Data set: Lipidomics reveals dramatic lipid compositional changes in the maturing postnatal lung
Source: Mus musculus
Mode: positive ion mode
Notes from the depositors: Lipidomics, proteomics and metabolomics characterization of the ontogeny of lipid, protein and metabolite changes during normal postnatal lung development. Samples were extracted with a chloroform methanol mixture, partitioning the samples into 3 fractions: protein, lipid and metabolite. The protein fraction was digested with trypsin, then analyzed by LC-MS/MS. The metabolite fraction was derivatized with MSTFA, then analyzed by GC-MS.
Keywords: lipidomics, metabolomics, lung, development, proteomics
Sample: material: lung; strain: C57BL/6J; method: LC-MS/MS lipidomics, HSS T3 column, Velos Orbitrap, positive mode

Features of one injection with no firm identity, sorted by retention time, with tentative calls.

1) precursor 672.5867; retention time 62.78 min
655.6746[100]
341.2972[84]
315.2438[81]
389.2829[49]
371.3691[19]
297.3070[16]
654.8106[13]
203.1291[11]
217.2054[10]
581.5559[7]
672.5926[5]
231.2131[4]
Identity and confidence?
Ion formula probably C43H78NO4+. This scan alone may not settle the call. Some main peaks are unassigned, so the spectrum may be mixed.

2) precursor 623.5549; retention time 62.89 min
339.2872[100] C21H39O3+
95.0851[64] C7H11+
341.3030[54] C21H41O3+
265.2510[46] C18H33O+
109.1006[45] C8H13+
97.1007[41] C7H13+
285.2772[36] C18H37O2+
135.1160[28] C10H15+
123.1162[28] C9H15+
367.3182[28] C23H43O3+
121.1005[27] C9H13+
247.2404[22] C18H31+
111.1163[21] C8H15+
149.1315[20] C11H17+
313.2718[16] C19H37O3+
267.2666[16] C18H35O+
137.1316[12] C10H17+
257.2457[12] C16H33O2+
163.1471[11] C12H19+
93.0694[10] C7H9+
293.2820[10] C20H37O+
107.0850[9] C8H11+
151.1472[8] C11H19+
153.1264[8] C10H17O+
139.1108[8] C9H15O+
177.1626[7] C13H21+
239.2354[7] C16H31O+
125.0954[7] C8H13O+
What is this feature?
Ion formula probably C39H75O5+.

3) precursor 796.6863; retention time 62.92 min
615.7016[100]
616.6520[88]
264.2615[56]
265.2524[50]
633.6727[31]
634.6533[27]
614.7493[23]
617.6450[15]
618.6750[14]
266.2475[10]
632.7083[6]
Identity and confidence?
Ion formula probably C48H92NO7+. What was isolated is the M+2 isotope of that ion.

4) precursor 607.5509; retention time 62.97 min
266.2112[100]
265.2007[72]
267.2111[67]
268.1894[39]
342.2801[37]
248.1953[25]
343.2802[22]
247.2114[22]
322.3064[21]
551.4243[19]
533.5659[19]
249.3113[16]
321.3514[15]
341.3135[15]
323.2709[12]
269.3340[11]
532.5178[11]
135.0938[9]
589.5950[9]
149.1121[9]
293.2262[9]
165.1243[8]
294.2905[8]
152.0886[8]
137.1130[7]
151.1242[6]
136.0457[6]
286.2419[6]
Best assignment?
Ion formula probably C39H73O4+. What was isolated is the M+2 isotope of that ion.

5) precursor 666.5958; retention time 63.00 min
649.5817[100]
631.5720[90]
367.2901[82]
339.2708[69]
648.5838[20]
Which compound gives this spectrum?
Ion formula probably C41H80NO5+.

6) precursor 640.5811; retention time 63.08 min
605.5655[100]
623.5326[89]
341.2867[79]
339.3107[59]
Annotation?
Ion formula probably C39H78NO5+. Some main peaks are unassigned, so the spectrum may be mixed.

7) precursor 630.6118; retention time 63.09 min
612.6014[100] C42H78NO+ (H2O lost)
264.2566[70]
600.6251[16]
282.2323[7]
613.4517[4]
Identity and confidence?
Ion formula probably C42H80NO2+. (p = 0.58).
Candidates for C42H79NO2 [M+H]+, with the chance of each: N-(3-hydroxyoctadec-4-en-2-yl)tetracosa-2,4-dienamide, CCCCCCCCCCCCCC=CC(O)C(C)NC(=O)C=CC=CCCCCCCCCCCCCCCCCCCC (0.21); none of these (0.79)

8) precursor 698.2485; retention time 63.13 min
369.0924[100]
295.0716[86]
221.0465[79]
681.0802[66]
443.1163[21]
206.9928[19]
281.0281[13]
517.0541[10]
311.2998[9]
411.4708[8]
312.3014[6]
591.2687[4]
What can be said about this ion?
Likely siloxane background ion. This scan alone may not settle the call. (p = 0.93)

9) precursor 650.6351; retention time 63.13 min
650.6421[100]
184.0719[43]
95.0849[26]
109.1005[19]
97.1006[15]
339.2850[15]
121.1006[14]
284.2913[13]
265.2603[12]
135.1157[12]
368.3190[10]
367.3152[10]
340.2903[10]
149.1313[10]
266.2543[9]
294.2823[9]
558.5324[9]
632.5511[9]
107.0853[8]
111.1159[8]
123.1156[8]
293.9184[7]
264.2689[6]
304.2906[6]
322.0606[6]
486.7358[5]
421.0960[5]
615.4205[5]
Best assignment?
Fragments with one fitting formula: 149.1313 C11H17+, 135.1157 C10H15+, 123.1156 C9H15+, 121.1006 C9H13+, 111.1159 C8H15+, 109.1005 C8H13+, 107.0853 C8H11+, 97.1006 C7H13+, 95.0849 C7H11+.

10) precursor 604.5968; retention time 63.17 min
586.5634[100] C40H74O2+•
264.2076[92] C17H28O2+•
574.5740[17]
282.2359[8]
265.1770[6]
340.3109[5]
Which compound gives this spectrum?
Likely the lipid Cer 40:1;O2 (C40H79NO3, [M+H-H2O]+). This scan alone may not settle the call. (p = 0.71)

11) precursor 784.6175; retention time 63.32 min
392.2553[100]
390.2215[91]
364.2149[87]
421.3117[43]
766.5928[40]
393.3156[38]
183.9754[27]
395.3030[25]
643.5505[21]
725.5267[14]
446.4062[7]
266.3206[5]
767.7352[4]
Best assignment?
Likely the lipid PE O-40:3 (C45H86NO7P, [M+H]+). This scan alone may not settle the call. (p = 0.79)

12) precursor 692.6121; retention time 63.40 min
675.6120[100] C43H81NO4+•
657.5960[95]
393.3193[27] C24H43NO3+•
339.2921[20]
365.3240[8]
367.2932[7]
Identity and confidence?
Ion formula probably C43H82NO5+. (p = 0.74)

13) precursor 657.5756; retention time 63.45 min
95.0850[100] C7H11+
313.2505[91] C22H33O+
314.2538[86]
109.1006[54] C8H13+
121.1005[46] C9H13+
201.1624[44] C15H21+
123.1161[34] C9H15+
135.1159[34] C10H15+
159.1157[33] C12H15+
93.0694[33] C7H9+
131.0847[31] C10H11+
133.1002[28] C10H13+
215.1778[28] C16H23+
173.1313[27] C13H17+
145.1001[27] C11H13+
147.1158[24] C11H15+
97.1006[23] C7H13+
107.0850[22] C8H11+
202.1655[21]
187.1466[20] C14H19+
161.1317[20] C12H17+
119.0847[19] C9H11+
105.0694[19] C8H9+
262.2515[18]
96.0885[18]
149.1313[18] C11H17+
117.0694[16] C9H9+
137.1317[15] C10H17+
Which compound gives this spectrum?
Ion formula probably C43H77O4+. (p = 0.84)

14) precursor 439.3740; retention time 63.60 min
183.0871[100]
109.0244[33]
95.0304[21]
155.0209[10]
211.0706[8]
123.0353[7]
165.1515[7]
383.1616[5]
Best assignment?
Ion formula probably C27H51O4+. This scan alone may not settle the call. Some main peaks are unassigned, so the spectrum may be mixed.

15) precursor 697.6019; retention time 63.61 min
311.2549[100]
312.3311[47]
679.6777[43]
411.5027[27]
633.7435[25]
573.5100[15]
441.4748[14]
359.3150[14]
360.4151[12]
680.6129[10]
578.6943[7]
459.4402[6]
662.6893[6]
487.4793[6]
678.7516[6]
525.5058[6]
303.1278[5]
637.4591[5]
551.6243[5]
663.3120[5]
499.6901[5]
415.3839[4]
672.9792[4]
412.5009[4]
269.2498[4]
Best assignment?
The ion is C41H81N2O6+. Another ion of the same compound would help confirm this.

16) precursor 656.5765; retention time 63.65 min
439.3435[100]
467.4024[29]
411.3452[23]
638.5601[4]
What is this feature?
Ion formula probably C39H78NO6+. Some main peaks are unassigned, so the spectrum may be mixed.

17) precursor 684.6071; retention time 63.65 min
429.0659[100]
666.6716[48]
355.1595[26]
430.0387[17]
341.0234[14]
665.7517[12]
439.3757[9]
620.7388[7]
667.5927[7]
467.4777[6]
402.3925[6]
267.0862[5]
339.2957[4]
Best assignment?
Ion formula probably C41H82NO6+. Some main peaks are unassigned, so the spectrum may be mixed.

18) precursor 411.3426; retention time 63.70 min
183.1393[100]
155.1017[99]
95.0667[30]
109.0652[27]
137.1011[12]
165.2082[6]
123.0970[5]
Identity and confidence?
The ion is C25H47O4+. This scan alone may not settle the call.

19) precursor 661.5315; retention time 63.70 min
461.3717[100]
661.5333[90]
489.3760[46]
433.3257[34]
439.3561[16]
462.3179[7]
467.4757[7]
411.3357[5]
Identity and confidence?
The ion is C39H74NaO6+. This scan alone may not settle the call. Some main peaks are unassigned, so the spectrum may be mixed.
